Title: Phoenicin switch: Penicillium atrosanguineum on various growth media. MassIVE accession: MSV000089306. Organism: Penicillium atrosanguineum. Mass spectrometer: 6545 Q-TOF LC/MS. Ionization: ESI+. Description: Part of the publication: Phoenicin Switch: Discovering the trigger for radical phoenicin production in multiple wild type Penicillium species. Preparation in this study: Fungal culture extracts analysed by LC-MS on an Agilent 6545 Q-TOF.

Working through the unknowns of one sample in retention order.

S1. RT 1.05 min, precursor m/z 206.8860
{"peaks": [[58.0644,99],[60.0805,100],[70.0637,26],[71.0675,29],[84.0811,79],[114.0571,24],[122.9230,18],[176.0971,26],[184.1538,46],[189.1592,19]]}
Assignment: Formula: undetermined. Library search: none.

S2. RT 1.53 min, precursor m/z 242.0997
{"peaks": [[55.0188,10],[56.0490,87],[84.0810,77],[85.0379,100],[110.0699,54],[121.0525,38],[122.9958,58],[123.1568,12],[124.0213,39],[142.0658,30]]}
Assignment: Composition C9H17NNaO5+; not identified further. A better scan would help confirm this.
Peak formulas, by exact mass: 55.0188 C3H3O+; 56.0490 C3H6N+; 84.0810 C5H10N+; 121.0525 C7H7NO+•

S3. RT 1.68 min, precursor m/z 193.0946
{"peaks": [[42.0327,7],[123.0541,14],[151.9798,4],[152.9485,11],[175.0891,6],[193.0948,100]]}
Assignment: Ion formula probably C8H14N2NaO2+.

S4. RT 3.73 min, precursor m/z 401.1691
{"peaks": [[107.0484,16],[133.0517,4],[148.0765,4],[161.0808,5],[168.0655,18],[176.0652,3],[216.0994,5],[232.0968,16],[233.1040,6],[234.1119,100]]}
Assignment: Ion formula probably C21H25N2O6+.
Peak formulas, by exact mass: 107.0484 C7H7O+; 161.0808 C7H13O4+; 168.0655 C8H10NO3+; 232.0968 C13H14NO3+; 234.1119 C13H16NO3+

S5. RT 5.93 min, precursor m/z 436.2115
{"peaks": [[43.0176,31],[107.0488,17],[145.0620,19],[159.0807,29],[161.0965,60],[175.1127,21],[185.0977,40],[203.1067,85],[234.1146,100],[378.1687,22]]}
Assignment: Composition C26H30NO5+; not identified further. A better scan would help confirm this.
Peak formulas, by exact mass: 43.0176 C2H3O+; 107.0488 C7H7O+; 159.0807 C11H11O+; 161.0965 C11H13O+; 203.1067 C13H15O2+; 378.1687 C23H24NO4+ (loss of C3H6O)
